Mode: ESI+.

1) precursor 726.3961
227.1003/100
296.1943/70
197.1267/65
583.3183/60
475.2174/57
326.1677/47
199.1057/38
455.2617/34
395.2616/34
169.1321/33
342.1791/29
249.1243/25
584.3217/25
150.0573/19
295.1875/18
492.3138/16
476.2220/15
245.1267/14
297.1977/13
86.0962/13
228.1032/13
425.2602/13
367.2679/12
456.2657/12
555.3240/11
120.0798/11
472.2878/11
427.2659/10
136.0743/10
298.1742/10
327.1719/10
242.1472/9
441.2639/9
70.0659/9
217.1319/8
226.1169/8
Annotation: By mass alone: 86.0962 C5H12N+, 70.0659 C4H8N+. Retention 4.5 min.

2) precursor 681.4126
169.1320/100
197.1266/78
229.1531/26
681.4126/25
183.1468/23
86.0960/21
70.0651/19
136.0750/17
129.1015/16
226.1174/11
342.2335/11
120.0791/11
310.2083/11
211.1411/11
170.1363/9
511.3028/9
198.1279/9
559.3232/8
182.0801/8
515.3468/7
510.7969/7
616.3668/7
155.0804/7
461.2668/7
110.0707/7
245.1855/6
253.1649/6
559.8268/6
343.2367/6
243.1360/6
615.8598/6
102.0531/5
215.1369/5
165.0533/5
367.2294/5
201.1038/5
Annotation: By mass alone: 102.0531 C4H8NO2+, 86.0960 C5H12N+, 70.0651 C4H8N+. Retention 4.3 min.

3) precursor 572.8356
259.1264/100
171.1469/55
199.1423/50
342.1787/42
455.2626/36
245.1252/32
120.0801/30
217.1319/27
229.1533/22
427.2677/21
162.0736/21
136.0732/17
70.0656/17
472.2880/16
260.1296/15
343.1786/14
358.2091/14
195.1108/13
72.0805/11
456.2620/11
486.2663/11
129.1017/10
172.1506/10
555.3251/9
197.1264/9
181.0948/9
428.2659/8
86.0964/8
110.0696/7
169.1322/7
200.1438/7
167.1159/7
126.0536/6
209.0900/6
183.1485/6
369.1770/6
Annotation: By mass alone: 86.0964 C5H12N+, 72.0805 C4H10N+, 70.0656 C4H8N+. Retention 4.2 min.

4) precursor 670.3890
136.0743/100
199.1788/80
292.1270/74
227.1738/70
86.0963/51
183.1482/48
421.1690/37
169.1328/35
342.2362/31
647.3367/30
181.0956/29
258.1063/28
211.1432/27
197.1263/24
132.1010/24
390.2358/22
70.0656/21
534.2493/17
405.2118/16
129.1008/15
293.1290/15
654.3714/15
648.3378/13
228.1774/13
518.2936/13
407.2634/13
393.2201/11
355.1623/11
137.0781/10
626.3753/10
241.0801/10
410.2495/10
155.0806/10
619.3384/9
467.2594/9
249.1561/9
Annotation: By mass alone: 86.0963 C5H12N+, 70.0656 C4H8N+. Retention 4.6 min.

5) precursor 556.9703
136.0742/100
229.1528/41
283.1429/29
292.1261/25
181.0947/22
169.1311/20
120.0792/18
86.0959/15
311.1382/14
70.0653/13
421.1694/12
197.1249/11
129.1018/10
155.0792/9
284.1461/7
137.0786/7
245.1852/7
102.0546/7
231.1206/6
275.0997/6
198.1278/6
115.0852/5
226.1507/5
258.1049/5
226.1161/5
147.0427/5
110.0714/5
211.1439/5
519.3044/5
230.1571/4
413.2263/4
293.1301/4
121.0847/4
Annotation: By mass alone: 115.0852 C5H11N2O+, 102.0546 C4H8NO2+, 86.0959 C5H12N+, 70.0653 C4H8N+. Retention 4.1 min.

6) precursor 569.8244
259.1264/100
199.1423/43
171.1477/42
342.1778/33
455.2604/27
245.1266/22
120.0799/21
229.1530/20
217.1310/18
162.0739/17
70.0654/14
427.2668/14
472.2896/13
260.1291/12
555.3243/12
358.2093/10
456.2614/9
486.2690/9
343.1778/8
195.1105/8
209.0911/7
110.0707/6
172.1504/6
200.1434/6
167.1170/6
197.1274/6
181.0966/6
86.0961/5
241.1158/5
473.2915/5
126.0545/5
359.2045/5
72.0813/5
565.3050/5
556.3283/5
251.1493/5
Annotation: By mass alone: 86.0961 C5H12N+, 70.0654 C4H8N+. Retention 4.2 min.

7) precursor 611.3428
245.1114/100
197.1269/35 (C10H17N2O2+)
296.1945/34 (C15H26N3O3+)
342.1781/21
583.3196/21
395.2620/18
455.2619/17
169.1320/17 (C9H17N2O+)
246.1145/15
492.3140/10 (C31H42NO4+)
427.2666/9
120.0797/9
70.0654/8 (C4H8N+)
584.3221/8
297.1975/7
217.1322/6 (C13H17N2O+)
355.1580/6 (C15H23N4O6+)
555.3253/6
148.0584/6
295.1862/6 (C12H27N2O6+)
472.2879/6
209.0906/5 (C10H13N2O3+)
343.1817/5
195.1110/5 (C10H15N2O2+)
396.2651/5
456.2634/5
181.0949/4
367.2681/4
86.0961/4 (C5H12N+)
393.2464/4
358.2092/4
Annotation: Likely formula C33H46N4O7 ([M+H]+, ion C33H47N4O7+). A better scan would help confirm this. Retention 4.1 min.
Candidates for C33H46N4O7 [M+H]+, with the chance of each: 5% CCC1C(C=C2NC(Cc3[nH]c(CC4NC(=O)C(C(C)O)=C4C)c(C)c3CCC(=O)O)=C(CCC(=O)O)C2C)NC(=O)C1C; 5% CC=C1C(O)NC(Cc2[nH]c(C=c3[nH]c(=C(O)C4NC(=O)C(C)C4CC)c(C)c3CCC(=O)O)c(CCC(=O)O)c2C)C1C; 90% something else

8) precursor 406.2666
120.0797/100
86.0963/20 (C5H12N+)
146.1162/19 (C7H16NO2+)
233.1622/19
121.0828/9
259.2003/5 (C13H27N2O3+)
Annotation: Likely formula C22H35N3O4 ([M+H]+, ion C22H36N3O4+). A better scan would help confirm this. Retention 4.4 min.

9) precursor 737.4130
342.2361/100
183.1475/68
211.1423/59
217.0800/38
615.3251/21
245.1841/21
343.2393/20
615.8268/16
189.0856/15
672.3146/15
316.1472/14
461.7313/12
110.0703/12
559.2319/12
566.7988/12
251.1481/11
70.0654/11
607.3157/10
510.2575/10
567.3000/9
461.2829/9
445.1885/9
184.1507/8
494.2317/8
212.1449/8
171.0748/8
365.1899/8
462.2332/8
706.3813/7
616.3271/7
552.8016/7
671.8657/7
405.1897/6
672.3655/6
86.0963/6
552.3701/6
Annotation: By mass alone: 86.0963 C5H12N+, 70.0654 C4H8N+. Retention 4.5 min.

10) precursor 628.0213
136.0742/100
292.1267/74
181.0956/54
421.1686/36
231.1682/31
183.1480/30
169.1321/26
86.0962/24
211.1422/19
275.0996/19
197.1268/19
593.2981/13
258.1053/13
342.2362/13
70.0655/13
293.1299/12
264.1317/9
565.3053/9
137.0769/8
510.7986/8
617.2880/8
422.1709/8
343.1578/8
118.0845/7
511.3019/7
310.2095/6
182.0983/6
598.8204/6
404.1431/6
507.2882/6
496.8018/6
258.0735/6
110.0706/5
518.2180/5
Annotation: By mass alone: 118.0845 C5H12NO2+, 86.0962 C5H12N+, 70.0655 C4H8N+. Retention 4.4 min.

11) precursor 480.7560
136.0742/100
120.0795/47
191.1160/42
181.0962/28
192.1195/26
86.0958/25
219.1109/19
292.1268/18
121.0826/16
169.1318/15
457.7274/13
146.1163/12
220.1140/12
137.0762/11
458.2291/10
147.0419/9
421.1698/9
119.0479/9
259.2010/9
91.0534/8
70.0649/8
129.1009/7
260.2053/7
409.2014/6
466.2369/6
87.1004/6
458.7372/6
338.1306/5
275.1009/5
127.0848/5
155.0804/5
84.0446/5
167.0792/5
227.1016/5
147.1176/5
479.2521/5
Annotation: By mass alone: 86.0958 C5H12N+, 70.0649 C4H8N+. Retention 4.4 min.

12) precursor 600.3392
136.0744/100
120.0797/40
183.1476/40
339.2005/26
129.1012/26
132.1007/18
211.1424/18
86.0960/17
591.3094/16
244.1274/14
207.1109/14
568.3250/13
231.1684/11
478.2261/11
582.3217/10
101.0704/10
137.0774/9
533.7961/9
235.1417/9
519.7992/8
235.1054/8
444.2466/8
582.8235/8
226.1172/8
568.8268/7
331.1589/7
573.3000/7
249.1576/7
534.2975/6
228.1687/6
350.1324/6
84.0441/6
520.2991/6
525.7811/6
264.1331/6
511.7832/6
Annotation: By mass alone: 101.0704 C4H9N2O+, 86.0960 C5H12N+. Retention 4.1 min.

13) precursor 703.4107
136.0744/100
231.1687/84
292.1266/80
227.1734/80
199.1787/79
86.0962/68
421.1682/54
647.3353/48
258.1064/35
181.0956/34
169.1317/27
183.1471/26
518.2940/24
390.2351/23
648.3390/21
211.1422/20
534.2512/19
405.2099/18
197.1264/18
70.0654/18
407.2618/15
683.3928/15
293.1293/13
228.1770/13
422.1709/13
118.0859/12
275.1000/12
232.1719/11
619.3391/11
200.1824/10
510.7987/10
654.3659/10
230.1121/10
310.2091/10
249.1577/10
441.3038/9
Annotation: By mass alone: 118.0859 C5H12NO2+, 86.0962 C5H12N+, 70.0654 C4H8N+. Retention 4.6 min.

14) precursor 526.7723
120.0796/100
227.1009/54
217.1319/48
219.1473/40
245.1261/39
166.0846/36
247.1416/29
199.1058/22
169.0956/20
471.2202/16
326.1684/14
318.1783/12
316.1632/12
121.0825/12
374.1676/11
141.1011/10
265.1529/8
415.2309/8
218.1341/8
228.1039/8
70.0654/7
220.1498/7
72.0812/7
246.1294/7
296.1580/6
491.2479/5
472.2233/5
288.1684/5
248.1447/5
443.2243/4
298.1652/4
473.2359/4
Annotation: By mass alone: 72.0812 C4H10N+, 70.0654 C4H8N+. Retention 4.4 min.

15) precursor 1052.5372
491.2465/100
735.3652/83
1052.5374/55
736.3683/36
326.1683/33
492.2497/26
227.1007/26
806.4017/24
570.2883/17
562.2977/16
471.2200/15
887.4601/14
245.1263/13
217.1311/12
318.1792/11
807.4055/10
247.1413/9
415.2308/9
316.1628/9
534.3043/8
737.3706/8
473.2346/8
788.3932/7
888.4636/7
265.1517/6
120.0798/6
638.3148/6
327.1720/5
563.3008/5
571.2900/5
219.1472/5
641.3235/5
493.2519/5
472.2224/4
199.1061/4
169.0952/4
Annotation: Tentatively CC(NC(=O)C(NC(=O)C(N)Cc1ccccc1)C(C)C)C(=O)N1CCCC1C(=O)NC(Cc1ccccc1)C(=O)N1CCCC1C(=O)NC(CCC(=O)O)C(=O)NC(C(=O)NC(Cc1ccccc1)C(=O)O)C(C)C or a related isomer (C55H73N9O12, [M+H]+). A better scan would help confirm this. Retention 4.5 min.
Candidates for C55H73N9O12 [M+H]+, with the chance of each: 61% CC(NC(=O)C(NC(=O)C(N)Cc1ccccc1)C(C)C)C(=O)N1CCCC1C(=O)NC(Cc1ccccc1)C(=O)N1CCCC1C(=O)NC(CCC(=O)O)C(=O)NC(C(=O)NC(Cc1ccccc1)C(=O)O)C(C)C; 39% something else

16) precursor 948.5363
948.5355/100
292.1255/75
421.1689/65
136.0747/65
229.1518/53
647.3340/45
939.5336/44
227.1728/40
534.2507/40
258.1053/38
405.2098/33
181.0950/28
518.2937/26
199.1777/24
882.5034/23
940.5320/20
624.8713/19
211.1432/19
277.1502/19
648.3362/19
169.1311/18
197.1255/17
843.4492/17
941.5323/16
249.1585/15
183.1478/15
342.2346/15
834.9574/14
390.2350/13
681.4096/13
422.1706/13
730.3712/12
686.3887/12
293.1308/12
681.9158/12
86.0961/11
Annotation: By mass alone: 86.0961 C5H12N+. Retention 4.3 min.

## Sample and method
Species: Mus musculus
Mass spectrometer: impact
Study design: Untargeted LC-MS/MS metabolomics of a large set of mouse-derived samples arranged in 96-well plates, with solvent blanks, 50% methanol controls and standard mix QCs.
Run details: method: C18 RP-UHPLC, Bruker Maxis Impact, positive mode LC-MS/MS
Keywords: GNPS, Metabolomics, mus musculus
